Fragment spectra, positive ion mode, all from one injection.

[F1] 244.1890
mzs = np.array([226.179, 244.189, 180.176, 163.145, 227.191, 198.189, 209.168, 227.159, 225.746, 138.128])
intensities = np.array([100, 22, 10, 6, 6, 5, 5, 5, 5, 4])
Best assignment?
Tentatively N-Undecanoylglycine, CCCCCCCCCCC(=O)NCC(=O)O or a related isomer (C13H25NO3, [M+H]+). This scan alone may not settle the call. Observed at 4.1 min.
Peaks: 244.189: C13H26NO3+ (precursor); 226.179: C13H24NO2+ (loss of H2O); 138.128: C9H16N+
Candidates for C13H25NO3 [M+H]+, with the chance of each: N-Undecanoylglycine, CCCCCCCCCCC(=O)NCC(=O)O: 0.67; other: 0.33

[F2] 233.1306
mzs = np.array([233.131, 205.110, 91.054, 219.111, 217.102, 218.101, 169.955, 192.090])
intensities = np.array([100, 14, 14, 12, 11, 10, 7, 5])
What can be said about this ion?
Ion formula C18H17+; adduct and structure open. This scan alone may not settle the call. Observed at 4.1 min.

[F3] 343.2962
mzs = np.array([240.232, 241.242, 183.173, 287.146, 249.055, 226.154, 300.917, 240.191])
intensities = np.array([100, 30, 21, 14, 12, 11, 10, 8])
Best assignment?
Ion formula C19H39N2O3+; adduct and structure open. This scan alone may not settle the call. Observed at 4.6 min.
Peaks: 240.232: C15H30NO+; 183.173: C12H23O+

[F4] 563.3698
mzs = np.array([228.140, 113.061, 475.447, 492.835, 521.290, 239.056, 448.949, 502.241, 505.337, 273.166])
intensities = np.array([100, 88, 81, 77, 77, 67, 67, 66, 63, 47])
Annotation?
Best ion formula, uncertain: C27H56NaO10+. This ion alone may not settle the call. Observed at 4.7 min.

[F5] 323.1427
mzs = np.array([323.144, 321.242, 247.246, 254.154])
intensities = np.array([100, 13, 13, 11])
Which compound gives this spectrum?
Best ion formula, uncertain: C15H24NaO6+. This scan alone may not settle the call. Observed at 4.9 min.

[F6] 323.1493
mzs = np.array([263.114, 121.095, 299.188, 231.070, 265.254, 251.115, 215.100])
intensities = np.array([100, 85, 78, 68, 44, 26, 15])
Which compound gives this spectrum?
Best ion formula, uncertain: C15H24NaO6+. This scan alone may not settle the call. Some main peaks are unassigned, so the spectrum may be mixed. Observed at 5.0 min.

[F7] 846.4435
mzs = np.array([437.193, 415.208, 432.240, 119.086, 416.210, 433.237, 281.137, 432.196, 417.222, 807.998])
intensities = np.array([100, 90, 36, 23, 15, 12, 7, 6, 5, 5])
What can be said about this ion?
Best ion formula, uncertain: C48H64NO12+. This ion alone may not settle the call. Observed at 5.2 min.
Peaks: 281.137: C15H21O5+; 119.086: C9H11+

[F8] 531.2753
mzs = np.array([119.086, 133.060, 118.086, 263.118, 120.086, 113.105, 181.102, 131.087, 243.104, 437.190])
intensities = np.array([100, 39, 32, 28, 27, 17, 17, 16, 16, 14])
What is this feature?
By mass alone: 118.086 C5H12NO2+, 113.105 C6H13N2+. No formula scored well. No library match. Observed at 5.2 min.

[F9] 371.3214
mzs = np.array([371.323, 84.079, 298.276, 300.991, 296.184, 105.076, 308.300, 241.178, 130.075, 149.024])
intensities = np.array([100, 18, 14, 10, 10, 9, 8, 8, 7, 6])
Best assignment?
Best ion formula, uncertain: C21H43N2O3+. This scan alone may not settle the call. Observed at 5.4 min.

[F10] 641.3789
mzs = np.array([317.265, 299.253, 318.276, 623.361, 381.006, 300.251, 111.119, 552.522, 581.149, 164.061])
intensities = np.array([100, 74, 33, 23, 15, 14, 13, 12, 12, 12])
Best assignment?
Likely formula C30H56O14 ([M+H]+, ion C30H57O14+). Class: Glycerolipids. This scan alone may not settle the call. Observed at 5.4 min.
Peaks: 623.361: C30H55O13+ (loss of H2O); 317.265: C18H37O4+

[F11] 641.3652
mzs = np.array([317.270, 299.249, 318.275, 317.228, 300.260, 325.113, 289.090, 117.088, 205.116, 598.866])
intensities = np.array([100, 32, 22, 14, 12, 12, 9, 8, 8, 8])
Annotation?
Likely formula C30H56O14 ([M+H]+, ion C30H57O14+). This scan alone may not settle the call. Observed at 5.5 min.
Peaks: 325.113: C12H21O10+; 317.270: C18H37O4+; 289.090: C12H17O8+

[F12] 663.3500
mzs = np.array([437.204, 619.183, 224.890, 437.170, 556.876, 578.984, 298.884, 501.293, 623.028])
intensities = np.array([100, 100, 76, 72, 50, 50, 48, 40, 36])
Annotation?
Best ion formula, uncertain: C30H56NaO14+. This ion alone may not settle the call. Observed at 5.5 min.

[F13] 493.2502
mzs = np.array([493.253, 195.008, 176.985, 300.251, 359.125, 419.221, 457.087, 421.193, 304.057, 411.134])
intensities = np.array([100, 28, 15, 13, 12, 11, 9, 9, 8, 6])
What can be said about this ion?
Best ion formula, uncertain: C21H43NaO9P+. This scan alone may not settle the call. Observed at 5.6 min.

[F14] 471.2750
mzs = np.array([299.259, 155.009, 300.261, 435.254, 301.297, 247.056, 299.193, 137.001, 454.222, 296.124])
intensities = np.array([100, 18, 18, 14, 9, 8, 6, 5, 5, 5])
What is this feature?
Likely the lipid LPG 15:0 (C21H43O9P, [M+H]+). This scan alone may not settle the call. Observed at 5.6 min.
Peaks: 299.259: C18H35O3+; 155.009: C3H8O5P+; 137.001: C3H6O4P+

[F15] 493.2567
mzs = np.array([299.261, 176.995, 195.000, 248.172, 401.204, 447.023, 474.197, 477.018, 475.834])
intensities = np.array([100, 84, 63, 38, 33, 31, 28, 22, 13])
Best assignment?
Best ion formula, uncertain: C21H43NaO9P+. This scan alone may not settle the call. Observed at 5.6 min.

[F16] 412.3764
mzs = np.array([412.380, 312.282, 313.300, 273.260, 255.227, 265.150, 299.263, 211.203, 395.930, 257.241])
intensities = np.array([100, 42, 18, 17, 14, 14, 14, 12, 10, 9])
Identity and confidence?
Ion formula C25H50NO3+; adduct and structure open. This scan alone may not settle the call. Observed at 6.0 min.

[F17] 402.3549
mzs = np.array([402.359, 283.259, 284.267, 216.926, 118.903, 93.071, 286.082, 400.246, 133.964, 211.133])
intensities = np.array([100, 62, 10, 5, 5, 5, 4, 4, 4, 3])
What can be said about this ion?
Tentatively 2-hexadecanoyloxyethyl-bis(2-hydroxyethyl)-methylazanium, CCCCCCCCCCCCCCCC(=O)OCC[N+](C)(CCO)CCO or a related isomer (C23H48NO4, [M]+). This scan alone may not settle the call. Observed at 6.2 min.
Peaks: 402.359: C23H48NO4+ (precursor); 283.259: C18H35O2+; 211.133: C12H19O3+; 93.071: C7H9+
Candidates, with the chance of each: 2-hexadecanoyloxyethyl-bis(2-hydroxyethyl)-methylazanium, CCCCCCCCCCCCCCCC(=O)OCC[N+](C)(CCO)CCO as [M]+: 0.64; 2-[2-[2-(methylamino)ethoxy]ethoxy]ethyl hexadecanoate, CCCCCCCCCCCCCCCC(=O)OCCOCCOCCNC as [M+H]+: 0.03; other: 0.33

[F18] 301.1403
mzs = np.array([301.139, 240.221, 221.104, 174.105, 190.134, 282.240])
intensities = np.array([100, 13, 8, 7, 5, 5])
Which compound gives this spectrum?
Best ion formula, uncertain: C16H22NaO4+. This scan alone may not settle the call. Observed at 6.3 min.

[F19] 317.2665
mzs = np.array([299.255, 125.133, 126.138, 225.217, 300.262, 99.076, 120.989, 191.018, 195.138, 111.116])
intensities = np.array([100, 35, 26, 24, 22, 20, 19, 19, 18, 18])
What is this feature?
Best ion formula, uncertain: C18H37O4+. Observed at 6.7 min.
Peaks: 299.255: C18H35O3+ (loss of H2O); 125.133: C9H17+; 111.116: C8H15+

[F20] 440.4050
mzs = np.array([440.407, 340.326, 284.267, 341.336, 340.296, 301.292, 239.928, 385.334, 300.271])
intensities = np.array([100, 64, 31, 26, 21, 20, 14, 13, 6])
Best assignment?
Best ion formula, uncertain: C27H54NO3+. This scan alone may not settle the call. Observed at 6.7 min.

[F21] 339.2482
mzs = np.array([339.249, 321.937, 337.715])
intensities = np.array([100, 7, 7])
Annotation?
Ion formula C18H36NaO4+; adduct and structure open. This ion alone may not settle the call. Observed at 6.7 min.

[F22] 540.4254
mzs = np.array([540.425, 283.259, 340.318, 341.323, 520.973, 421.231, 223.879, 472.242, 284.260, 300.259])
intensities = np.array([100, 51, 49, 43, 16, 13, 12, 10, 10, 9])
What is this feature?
Best ion formula, uncertain: C31H58NO6+. This scan alone may not settle the call. Observed at 6.8 min.

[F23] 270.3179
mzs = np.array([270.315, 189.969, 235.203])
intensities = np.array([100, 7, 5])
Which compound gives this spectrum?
Best ion formula, uncertain: C18H40N+. This scan alone may not settle the call. Observed at 6.8 min.

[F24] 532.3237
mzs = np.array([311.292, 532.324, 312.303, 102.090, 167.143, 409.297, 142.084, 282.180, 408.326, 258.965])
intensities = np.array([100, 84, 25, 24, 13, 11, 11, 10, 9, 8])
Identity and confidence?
Formula candidates: C30H46NO7+, score 0.34. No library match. Observed at 6.8 min.

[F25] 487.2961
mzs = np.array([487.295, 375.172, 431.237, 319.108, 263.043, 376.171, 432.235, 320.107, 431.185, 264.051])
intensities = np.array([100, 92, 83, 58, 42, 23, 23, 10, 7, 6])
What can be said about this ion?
[M+H]+ of C29H43O4P; best candidate, uncertain: CC(C)(C)c1cc2c(c(C(C)(C)C)c1)OP(=O)(O)Oc1c(cc(C(C)(C)C)cc1C(C)(C)C)C2. Class: Organic phosphoric acids and derivatives. Observed at 6.9 min.
Peaks: 487.295: C29H44O4P+ (precursor); 431.237: C25H36O4P+ (loss of C4H8); 375.172: C21H28O4P+; 319.108: C17H20O4P+; 263.043: C13H12O4P+
Candidates for C29H43O4P [M+H]+, with the chance of each: CC(C)(C)c1cc2c(c(C(C)(C)C)c1)OP(=O)(O)Oc1c(cc(C(C)(C)C)cc1C(C)(C)C)C2: 0.55; COP1(=O)Oc2c(cc(C(C)(C)C)cc2C(C)(C)C)-c2cc(C(C)(C)C)cc(C(C)(C)C)c2O1: 0.03; CC(C)(C)c1cc(C(C)(C)C)c2cc1Cc1cc(c(C(C)(C)C)cc1C(C)(C)C)OP(=O)(O)O2: 0.03; other: 0.39

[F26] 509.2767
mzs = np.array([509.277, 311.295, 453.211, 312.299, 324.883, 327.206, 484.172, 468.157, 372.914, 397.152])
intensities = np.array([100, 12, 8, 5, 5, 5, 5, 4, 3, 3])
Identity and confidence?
Best ion formula, uncertain: C29H43NaO4P+. This ion alone may not settle the call. Observed at 6.9 min.

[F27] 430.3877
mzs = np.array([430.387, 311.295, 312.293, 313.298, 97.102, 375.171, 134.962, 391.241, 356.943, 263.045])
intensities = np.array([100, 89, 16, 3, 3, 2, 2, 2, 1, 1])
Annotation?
Tentatively bis(2-hydroxyethyl)-methyl-(2-octadecanoyloxyethyl)azanium, CCCCCCCCCCCCCCCCCC(=O)OCC[N+](C)(CCO)CCO or a related isomer (C25H52NO4, [M]+). Observed at 6.9 min.
Peaks: 430.387: C25H52NO4+ (precursor); 311.295: C20H39O2+
Candidates, with the chance of each: bis(2-hydroxyethyl)-methyl-(2-octadecanoyloxyethyl)azanium, CCCCCCCCCCCCCCCCCC(=O)OCC[N+](C)(CCO)CCO as [M]+: 0.62; 2-(2-prop-2-enoxyethoxy)ethyl octadecanoate, C=CCOCCOCCOC(=O)CCCCCCCCCCCCCCCCC as [M+NH4]+: 0.04; 2-[2-[2-(methylamino)ethoxy]ethoxy]ethyl octadecanoate, CCCCCCCCCCCCCCCCCC(=O)OCCOCCOCCNC as [M+H]+: 0.03; other: 0.31

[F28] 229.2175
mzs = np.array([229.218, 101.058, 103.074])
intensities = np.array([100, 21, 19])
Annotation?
Likely formula C14H28O2 ([M+H]+, ion C14H29O2+). This scan alone may not settle the call. Observed at 7.0 min.
Peaks: 229.218: C14H29O2+ (precursor); 103.074: C5H11O2+; 101.058: C5H9O2+
Candidates for C14H28O2 [M+H]+, with the chance of each: Ethyl dodecanoate, CCCCCCCCCCCC(=O)OCC: 0.28; Dodecyl acetate, CCCCCCCCCCCCOC(C)=O: 0.10; 7-methyloctyl pentanoate, CCCCC(=O)OCCCCCCC(C)C: 0.04; 7-methyloctyl 3-methylbutanoate, CC(C)CCCCCCOC(=O)CC(C)C: 0.04; other: 0.54

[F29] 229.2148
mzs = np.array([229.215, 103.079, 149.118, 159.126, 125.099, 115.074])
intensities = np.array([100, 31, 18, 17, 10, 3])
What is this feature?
Best ion formula, uncertain: C14H29O2+. Observed at 7.0 min.

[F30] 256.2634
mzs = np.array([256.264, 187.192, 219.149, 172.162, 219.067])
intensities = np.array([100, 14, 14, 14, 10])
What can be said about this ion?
Best ion formula, uncertain: C16H34NO+. This scan alone may not settle the call. Observed at 7.1 min.

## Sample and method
Organism: Staphylococcus aureus
Mass spectrometer: maXis
Sample: material: bacterial isolate extract; clinical group: atopic dermatitis; extract: ethyl acetate/methanol 50/50, SPE Oasis HLB
Data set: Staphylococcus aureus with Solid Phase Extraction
